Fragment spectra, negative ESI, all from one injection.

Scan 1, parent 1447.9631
152.9953	100
239.8778	12
253.2155	12
277.2180	93	C18H29O2-
279.2335	87	C18H31O2-
281.2490	61	C18H33O2-
302.7030	12
415.2229	18
695.4745	13
708.7357	37
1032.5773	12	C52H90O16P2-•
1088.6370	17	C56H98O16P2-•
1210.4363	12
Call: Tentative composition C81H141O17P2-. (p = 0.81). Eluted at 14.7 min.

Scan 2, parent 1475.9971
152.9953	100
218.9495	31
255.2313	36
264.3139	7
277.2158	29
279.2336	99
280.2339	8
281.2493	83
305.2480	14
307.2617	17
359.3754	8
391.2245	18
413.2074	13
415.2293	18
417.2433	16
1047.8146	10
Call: Tentative composition C83H145O17P2-. Eluted at 14.6 min.

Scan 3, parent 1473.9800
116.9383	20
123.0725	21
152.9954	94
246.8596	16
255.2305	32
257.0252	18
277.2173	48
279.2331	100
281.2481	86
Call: Tentative composition C83H143O17P2-. This scan alone may not settle the call. Eluted at 14.6 min.

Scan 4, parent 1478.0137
106.0995	6
152.9955	80
255.2343	7	C16H31O2-
277.2162	17
279.2018	7
279.2336	100	C18H31O2-
281.2495	56	C18H33O2-
282.2515	6
305.2491	7	C20H33O2-
307.2634	15
309.2809	7	C20H37O2-
415.2229	18
417.2392	12
697.4814	10
709.1625	17
1092.3820	6
1377.7107	6
Call: Tentative composition C83H147O17P2-. Likely class: Glycerophospholipids. (p = 0.67). Eluted at 14.6 min.

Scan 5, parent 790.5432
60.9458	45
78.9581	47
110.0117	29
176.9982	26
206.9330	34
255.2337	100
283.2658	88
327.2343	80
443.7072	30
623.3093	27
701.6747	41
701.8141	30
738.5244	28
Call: The ion is C45H77NO8P-. This scan alone may not settle the call. Eluted at 14.6 min.

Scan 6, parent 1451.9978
152.9954	70
255.2336	17	C16H31O2-
277.2181	22	C18H29O2-
279.2335	100	C18H31O2-
280.2352	4
281.2491	77	C18H33O2-
282.2511	6
413.2122	5	C21H34O6P-
415.2238	20
417.2411	10
433.2364	8	C21H38O7P-
695.4630	4
697.4883	10
708.7599	9
Call: Tentative composition C81H145O17P2-. (p = 0.66). Eluted at 14.7 min.

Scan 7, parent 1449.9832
152.9952	100
253.2140	5
255.2332	68	C16H31O2-
277.2173	43
279.2340	83	C18H31O2-
281.2495	77	C18H33O2-
282.2514	6
327.2319	6	C15H36O5P-
391.2255	14
413.2086	15
415.2243	17
417.2419	6	C21H38O6P-
431.2253	4	C28H31O4-
433.2372	9	C21H38O7P-
673.4809	6
695.4738	10
701.8096	5
1040.5332	5
Call: Ion C81H143O17P2-, likely [M-H]- of C81H144O17P2; structure open. (p = 0.76). Eluted at 14.7 min.

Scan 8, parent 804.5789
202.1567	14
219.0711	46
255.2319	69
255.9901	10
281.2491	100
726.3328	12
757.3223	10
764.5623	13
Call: Tentative composition C43H83NO10P-. Eluted at 14.7 min.

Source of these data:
Source: Danio rerio
Instrument: Thermo Q Exactive HF-X Orbitrap
Preparation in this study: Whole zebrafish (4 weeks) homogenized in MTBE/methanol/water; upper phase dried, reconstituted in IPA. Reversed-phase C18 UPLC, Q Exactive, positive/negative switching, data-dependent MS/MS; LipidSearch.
Genotype: wild type
Material: muscle
Method: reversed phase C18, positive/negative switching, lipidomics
Time: 4 weeks
Sample: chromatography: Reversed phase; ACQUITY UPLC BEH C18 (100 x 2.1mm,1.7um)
Dataset: Lipidomics of Tango2 Deficient and Wildtype Zebrafish Muscle Tissue
Accession: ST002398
